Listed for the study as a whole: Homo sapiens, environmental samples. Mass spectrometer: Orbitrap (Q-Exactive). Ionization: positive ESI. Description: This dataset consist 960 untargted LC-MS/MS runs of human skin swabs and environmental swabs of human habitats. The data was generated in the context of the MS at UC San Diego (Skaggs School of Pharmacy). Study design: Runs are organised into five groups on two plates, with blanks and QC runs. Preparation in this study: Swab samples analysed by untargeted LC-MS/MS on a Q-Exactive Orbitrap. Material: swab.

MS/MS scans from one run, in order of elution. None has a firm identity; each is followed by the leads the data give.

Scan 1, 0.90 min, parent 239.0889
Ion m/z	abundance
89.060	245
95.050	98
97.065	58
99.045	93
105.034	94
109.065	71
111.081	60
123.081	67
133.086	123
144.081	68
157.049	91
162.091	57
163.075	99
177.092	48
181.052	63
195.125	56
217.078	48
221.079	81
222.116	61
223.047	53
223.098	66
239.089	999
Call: Best ion formula, uncertain: C10H16NaO5+. A better scan would help confirm this.

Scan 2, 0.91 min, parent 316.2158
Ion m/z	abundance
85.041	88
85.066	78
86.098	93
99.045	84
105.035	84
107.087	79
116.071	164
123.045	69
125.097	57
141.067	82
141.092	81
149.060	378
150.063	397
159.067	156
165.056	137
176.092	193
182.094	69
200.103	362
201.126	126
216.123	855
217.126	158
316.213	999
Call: By mass alone: 116.071 C5H10NO2+.

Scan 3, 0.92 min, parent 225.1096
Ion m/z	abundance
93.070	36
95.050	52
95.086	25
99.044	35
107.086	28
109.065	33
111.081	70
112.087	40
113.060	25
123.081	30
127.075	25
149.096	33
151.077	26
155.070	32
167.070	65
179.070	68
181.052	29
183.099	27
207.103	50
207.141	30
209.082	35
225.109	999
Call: Likely formula C10H18O4 ([M+Na]+, ion C10H18NaO4+). A better scan would help confirm this.
Peaks: 225.109 precursor; 183.099 C8H16NaO3+ (loss of C2H2O); 155.070 C8H11O3+ (loss of C2H7NaO); 127.075 C7H11O2+ (loss of C3H7NaO2); 113.060 C6H9O2+ (loss of C4H9NaO2); 111.081 C7H11O+ (loss of C3H7NaO3); 109.065 C7H9O+ (loss of C3H9NaO3); 107.086 C8H11+ (loss of C2H7NaO4); 99.044 C5H7O2+ (loss of C5H11NaO2); 95.086 C7H11+ (loss of C3H7NaO4); 95.050 C6H7O+ (loss of C4H11NaO3); 93.070 C7H9+ (loss of C3H9NaO4)

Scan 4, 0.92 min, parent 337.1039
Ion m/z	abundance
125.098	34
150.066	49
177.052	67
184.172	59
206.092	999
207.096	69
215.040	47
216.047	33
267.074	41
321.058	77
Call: Unassigned.

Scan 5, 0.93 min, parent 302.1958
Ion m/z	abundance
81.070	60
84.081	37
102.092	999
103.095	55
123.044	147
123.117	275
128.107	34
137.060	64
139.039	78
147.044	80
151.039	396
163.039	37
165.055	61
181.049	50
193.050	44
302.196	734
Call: [M+H]+ of C15H27NO5, probably CC1(C)CC(OC(=O)CCC(=O)O)CC(C)(C)N1CCO.
Peaks: 302.196 precursor; 165.055 C9H9O3+ (loss of C6H19NO2); 151.039 C8H7O3+ (loss of C7H21NO2); 147.044 C9H7O2+ (loss of C6H21NO3); 139.039 C7H7O3+ (loss of C8H21NO2); 137.060 C8H9O2+ (loss of C7H19NO3); 123.117 C9H15+ (loss of C6H13NO5); 123.044 C7H7O2+ (loss of C8H21NO3); 102.092 C5H12NO+; 81.070 C6H9+
Chance of each structure for C15H27NO5 [M+H]+: CC1(C)CC(OC(=O)CCC(=O)O)CC(C)(C)N1CCO, p=0.71; not listed, p=0.29

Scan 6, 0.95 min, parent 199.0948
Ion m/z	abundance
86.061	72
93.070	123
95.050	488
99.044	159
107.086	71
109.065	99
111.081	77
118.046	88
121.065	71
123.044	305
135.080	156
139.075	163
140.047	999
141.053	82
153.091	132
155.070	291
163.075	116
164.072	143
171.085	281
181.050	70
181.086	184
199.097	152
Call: Precursor loses H2O to 181.086, 2 H2O to 163.075. By mass alone: 155.070 C8H11O3+, 123.044 C7H7O2+, 121.065 C8H9O+, 111.081 C7H11O+, 109.065 C7H9O+, 107.086 C8H11+, 99.044 C5H7O2+.

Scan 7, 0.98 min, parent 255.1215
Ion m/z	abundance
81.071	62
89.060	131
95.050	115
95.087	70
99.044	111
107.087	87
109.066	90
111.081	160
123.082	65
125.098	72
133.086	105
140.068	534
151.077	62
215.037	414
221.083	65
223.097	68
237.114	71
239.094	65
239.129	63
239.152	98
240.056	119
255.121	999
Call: By mass alone: 111.081 C7H11O+, 99.044 C5H7O2+.

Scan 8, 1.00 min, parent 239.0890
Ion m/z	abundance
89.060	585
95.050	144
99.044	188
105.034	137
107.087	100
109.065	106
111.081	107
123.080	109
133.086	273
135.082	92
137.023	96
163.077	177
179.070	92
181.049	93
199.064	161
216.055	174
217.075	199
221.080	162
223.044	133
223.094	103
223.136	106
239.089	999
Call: Best ion formula, uncertain: C10H16NaO5+. A better scan would help confirm this.
